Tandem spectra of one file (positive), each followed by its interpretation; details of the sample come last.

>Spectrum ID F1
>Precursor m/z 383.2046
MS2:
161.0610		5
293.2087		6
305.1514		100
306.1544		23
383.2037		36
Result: Composition C18H32NaO7+; not identified further. Another ion of the same compound would help confirm this. Some main peaks are unassigned, so the spectrum may be mixed. Retention 9.7 min.

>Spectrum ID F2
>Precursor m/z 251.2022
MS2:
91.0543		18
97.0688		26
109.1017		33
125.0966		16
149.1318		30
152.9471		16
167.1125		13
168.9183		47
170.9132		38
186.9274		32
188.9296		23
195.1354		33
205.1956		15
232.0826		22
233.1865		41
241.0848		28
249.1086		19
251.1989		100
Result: Precursor loses CH2O2 to 205.1956. Fragments with one fitting formula: 109.1017 C8H13+, 91.0543 C7H7+. Retention 9.7 min.

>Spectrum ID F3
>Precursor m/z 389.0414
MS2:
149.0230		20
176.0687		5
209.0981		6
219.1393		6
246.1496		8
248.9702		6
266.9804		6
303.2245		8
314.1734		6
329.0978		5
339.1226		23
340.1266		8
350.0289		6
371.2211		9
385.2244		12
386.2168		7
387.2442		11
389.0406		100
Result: Tentative composition C17H15ClNaO7+. Another ion of the same compound would help confirm this. Retention 9.9 min.

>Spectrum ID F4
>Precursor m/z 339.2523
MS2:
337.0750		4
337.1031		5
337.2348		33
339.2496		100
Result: Composition C18H36NaO4+; not identified further. Another ion of the same compound would help confirm this. Retention 9.9 min.

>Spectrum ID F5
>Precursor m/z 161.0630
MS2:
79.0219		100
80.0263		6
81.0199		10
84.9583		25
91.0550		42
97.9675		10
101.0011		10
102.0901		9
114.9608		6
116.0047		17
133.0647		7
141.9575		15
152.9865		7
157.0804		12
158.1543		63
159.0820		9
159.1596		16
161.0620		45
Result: Precursor loses C2H7N to 116.0047. Retention 9.7 min.

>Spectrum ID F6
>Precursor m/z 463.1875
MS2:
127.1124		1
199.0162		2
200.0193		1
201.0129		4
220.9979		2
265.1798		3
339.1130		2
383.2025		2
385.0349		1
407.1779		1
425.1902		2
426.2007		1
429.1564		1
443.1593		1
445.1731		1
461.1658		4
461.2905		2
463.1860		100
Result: Tentative composition C23H33ClNaO6+. Another ion of the same compound would help confirm this. Retention 9.7 min.

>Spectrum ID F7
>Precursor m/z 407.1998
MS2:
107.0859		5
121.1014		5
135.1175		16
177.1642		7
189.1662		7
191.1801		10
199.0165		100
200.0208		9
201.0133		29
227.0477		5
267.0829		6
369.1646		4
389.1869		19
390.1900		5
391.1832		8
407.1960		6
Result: Tentatively Ilicicolin C, CC(=CCc1c(O)c(Cl)c(C)c(C=O)c1O)CCC1(C)C(C)CCC(=O)C1C or a related isomer (C23H31ClO4, [M+H]+). Likely class: Prenol lipids. Confidence 0.65. Retention 9.3 min.
Possible structures (probability): Ilicicolin C, CC(=CCc1c(O)c(Cl)c(C)c(C=O)c1O)CCC1(C)C(C)CCC(=O)C1C as [M+H]+ (12%); LL-Z1272alpha epoxide, CC(=CCc1c(O)c(Cl)c(C)c(C=O)c1O)CCC=C(C)CCC1OC1(C)C as [M+H]+ (12%); C=C1CCC(O)C(C)(C)C1CCC(C)=CCc1c(O)c(Cl)c(C)c(C=O)c1O as [M+H]+ (9%); C=C(C)C(O)CCC(C)=CCCC(C)=CCc1c(O)c(Cl)c(C)c(C=O)c1O as [M+H]+ (4%); Chlorocylindrocarpol, CC(=CCc1c(O)c(Cl)c(C)c(C=O)c1O)CCC=C(C)CCC(O)C(C)(C)O as [M+H-H2O]+ (4%); not listed (59%)

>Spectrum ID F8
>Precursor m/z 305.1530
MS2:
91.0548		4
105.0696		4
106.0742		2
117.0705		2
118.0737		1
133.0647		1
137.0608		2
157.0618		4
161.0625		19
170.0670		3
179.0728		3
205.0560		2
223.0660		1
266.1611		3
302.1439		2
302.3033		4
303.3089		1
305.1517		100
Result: Tentative composition C19H22NaO2+. Another ion of the same compound would help confirm this. Retention 9.6 min.

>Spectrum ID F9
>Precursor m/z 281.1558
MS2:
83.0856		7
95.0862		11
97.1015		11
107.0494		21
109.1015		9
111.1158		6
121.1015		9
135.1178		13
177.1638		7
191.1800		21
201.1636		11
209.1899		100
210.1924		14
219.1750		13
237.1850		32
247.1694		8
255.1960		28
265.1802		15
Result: Fragments with one fitting formula: 135.1178 C10H15+, 97.1015 C7H13+, 95.0862 C7H11+. Retention 9.4 min.

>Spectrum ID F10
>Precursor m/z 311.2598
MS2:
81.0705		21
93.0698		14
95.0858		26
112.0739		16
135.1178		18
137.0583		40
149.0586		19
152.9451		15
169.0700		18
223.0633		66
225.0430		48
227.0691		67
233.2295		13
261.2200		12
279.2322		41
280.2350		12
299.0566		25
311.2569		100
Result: Precursor loses CH4O to 279.2322. Fragments with one fitting formula: 135.1178 C10H15+, 95.0858 C7H11+, 81.0705 C6H9+. Retention 9.9 min.

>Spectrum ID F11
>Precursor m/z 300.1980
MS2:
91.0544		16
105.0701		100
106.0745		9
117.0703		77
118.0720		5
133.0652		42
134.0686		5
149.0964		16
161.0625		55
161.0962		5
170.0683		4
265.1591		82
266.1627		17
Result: Peaks explained: 265.1591 C19H21O+, 105.0701 C8H9+. [M+NH4]+ of C19H22O2; best candidate, uncertain: 5-hydroxy-1,7-diphenylheptan-3-one, O=C(CCc1ccccc1)CC(O)CCc1ccccc1. Confidence 0.68. Retention 9.7 min.
Possible structures for C19H22O2 [M+NH4]+ (probability): 5-hydroxy-1,7-diphenylheptan-3-one, O=C(CCc1ccccc1)CC(O)CCc1ccccc1 (68%); not listed (32%)

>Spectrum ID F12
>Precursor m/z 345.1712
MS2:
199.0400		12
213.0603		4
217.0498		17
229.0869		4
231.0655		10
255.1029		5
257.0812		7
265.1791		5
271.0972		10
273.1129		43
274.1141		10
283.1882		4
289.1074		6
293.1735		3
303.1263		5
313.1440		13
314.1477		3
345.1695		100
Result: Likely formula C20H24O5 ([M+H]+, ion C20H25O5+). Confidence 0.77. Retention 9.6 min.

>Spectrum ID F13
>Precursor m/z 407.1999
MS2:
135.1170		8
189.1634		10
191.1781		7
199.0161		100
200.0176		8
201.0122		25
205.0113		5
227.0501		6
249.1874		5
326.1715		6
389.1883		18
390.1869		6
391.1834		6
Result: Tentatively Ilicicolin C, CC(=CCc1c(O)c(Cl)c(C)c(C=O)c1O)CCC1(C)C(C)CCC(=O)C1C or a related isomer (C23H31ClO4, [M+H]+). Likely class: Prenol lipids. Confidence 0.64. Retention 9.7 min.
Possible structures (probability): Ilicicolin C, CC(=CCc1c(O)c(Cl)c(C)c(C=O)c1O)CCC1(C)C(C)CCC(=O)C1C as [M+H]+ (12%); LL-Z1272alpha epoxide, CC(=CCc1c(O)c(Cl)c(C)c(C=O)c1O)CCC=C(C)CCC1OC1(C)C as [M+H]+ (12%); C=C1CCC(O)C(C)(C)C1CCC(C)=CCc1c(O)c(Cl)c(C)c(C=O)c1O as [M+H]+ (9%); C=C(C)C(O)CCC(C)=CCCC(C)=CCc1c(O)c(Cl)c(C)c(C=O)c1O as [M+H]+ (4%); Chlorocylindrocarpol, CC(=CCc1c(O)c(Cl)c(C)c(C=O)c1O)CCC=C(C)CCC(O)C(C)(C)O as [M+H-H2O]+ (4%); not listed (59%)

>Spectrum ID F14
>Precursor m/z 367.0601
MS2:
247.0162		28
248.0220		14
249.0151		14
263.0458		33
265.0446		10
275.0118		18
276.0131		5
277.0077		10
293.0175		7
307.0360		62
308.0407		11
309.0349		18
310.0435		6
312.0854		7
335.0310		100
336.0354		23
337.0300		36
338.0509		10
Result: Likely formula C17H15ClO7 ([M+H]+, ion C17H16ClO7+). A better scan would help confirm this. Confidence 0.84. Retention 9.9 min.
Possible structures for C17H15ClO7 [M+H]+ (probability): COC(=O)C=C(Cl)c1oc2cc(C)cc(O)c2c(=O)c1CC(=O)OC (in silico) (10%); not listed (90%)

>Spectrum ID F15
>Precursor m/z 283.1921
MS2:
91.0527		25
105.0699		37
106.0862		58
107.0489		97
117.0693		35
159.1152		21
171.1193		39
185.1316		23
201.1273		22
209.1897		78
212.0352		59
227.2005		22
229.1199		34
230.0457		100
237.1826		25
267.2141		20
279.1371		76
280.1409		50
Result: Composition C16H27O4+; not identified further. A better scan would help confirm this. Some main peaks are unassigned, so the spectrum may be mixed. Retention 9.5 min.

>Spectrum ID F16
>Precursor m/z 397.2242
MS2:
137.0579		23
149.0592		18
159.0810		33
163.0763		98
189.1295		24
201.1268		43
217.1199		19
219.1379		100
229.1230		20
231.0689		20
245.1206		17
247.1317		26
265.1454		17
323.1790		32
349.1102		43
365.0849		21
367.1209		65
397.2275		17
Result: Tentative composition C21H33O7+. A better scan would help confirm this. Some main peaks are unassigned, so the spectrum may be mixed. Retention 9.6 min.

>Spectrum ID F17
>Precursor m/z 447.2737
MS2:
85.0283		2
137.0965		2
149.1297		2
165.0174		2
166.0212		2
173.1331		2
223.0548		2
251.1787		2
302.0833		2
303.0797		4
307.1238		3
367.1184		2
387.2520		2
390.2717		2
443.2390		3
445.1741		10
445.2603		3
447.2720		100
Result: Composition C24H40NaO6+; not identified further. Another ion of the same compound would help confirm this. Retention 9.8 min.

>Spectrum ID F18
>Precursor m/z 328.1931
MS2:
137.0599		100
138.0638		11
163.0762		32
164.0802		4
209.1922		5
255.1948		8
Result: Fragments: 163.0762 C10H11O2+, 137.0599 C8H9O2+. Tentative composition C20H26NO3+. Confidence 0.84. Retention 9.6 min.
Possible structures for C20H22O3 [M+NH4]+ (probability): 7-(4''-hydroxy-3''-methoxyphenyl)-1-phenyl-4E-heptene-3-one, COc1cc(CCC=CC(=O)CCc2ccccc2)ccc1O (28%); not listed (72%)

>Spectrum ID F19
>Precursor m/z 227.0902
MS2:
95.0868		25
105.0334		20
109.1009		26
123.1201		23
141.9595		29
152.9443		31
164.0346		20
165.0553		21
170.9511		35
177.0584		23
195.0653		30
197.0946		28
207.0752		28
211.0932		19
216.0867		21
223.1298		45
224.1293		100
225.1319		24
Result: Tentative composition C9H16NaO5+. This spectrum alone may not be enough to confirm it. Some main peaks are unassigned, so the spectrum may be mixed. Retention 9.4 min.

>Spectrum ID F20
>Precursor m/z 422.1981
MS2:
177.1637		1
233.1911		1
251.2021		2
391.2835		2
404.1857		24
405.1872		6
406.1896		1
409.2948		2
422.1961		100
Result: [M+H]+ of C26H23N5O; best candidate, uncertain: Linsitinib, CC1(O)CC(c2nc(-c3ccc4ccc(-c5ccccc5)nc4c3)c3c(N)nccn23)C1. Likely class: Quinolines and derivatives. A better scan would help confirm this. Confidence 0.53. Retention 9.6 min.
Possible structures for C26H23N5O [M+H]+ (probability): Linsitinib, CC1(O)CC(c2nc(-c3ccc4ccc(-c5ccccc5)nc4c3)c3c(N)nccn23)C1 (53%); not listed (47%)

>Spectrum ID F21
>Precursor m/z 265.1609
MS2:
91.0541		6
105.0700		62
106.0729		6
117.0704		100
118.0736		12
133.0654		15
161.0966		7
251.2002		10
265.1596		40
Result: Tentative composition C19H21O+. Likely class: Diarylheptanoids. Confidence 0.90. Retention 9.7 min.

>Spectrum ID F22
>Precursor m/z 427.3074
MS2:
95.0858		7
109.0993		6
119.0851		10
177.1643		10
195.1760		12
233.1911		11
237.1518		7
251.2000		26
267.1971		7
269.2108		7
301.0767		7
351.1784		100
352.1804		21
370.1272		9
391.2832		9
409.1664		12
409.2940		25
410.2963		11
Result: Tentative composition C24H43O6+. A better scan would help confirm this. Some main peaks are unassigned, so the spectrum may be mixed. Retention 9.4 min.

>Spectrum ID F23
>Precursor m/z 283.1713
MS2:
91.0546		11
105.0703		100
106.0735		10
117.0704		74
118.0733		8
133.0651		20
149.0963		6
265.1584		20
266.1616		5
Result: Likely formula C19H22O2 ([M+H]+, ion C19H23O2+). Confidence 0.76. Retention 9.6 min.
Possible structures for C19H22O2 [M+H]+ (probability): 5-hydroxy-1,7-diphenylheptan-3-one, O=C(CCc1ccccc1)CC(O)CCc1ccccc1 (17%); not listed (83%)

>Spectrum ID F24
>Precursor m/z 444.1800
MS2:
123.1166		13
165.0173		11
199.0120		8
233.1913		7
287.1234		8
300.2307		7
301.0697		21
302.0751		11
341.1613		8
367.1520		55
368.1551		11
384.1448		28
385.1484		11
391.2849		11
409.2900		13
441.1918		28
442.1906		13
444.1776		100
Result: Fragments with one fitting formula: 123.1166 C9H15+. Retention 9.6 min.

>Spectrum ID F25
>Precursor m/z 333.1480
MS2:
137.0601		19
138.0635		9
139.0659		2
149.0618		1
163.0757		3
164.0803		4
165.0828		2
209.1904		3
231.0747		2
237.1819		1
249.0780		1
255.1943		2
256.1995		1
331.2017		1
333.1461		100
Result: Tentative composition C20H22NaO3+. Another ion of the same compound would help confirm this. Confidence 0.82. Retention 9.6 min.

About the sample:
Mass spectrometer: Maxis II HD Bruker q-TOF
Study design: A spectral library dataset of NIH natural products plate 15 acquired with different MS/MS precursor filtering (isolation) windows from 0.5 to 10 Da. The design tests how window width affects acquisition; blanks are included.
Method: filtering window 8 Da
Material: NIH natural products library plate 15
Study: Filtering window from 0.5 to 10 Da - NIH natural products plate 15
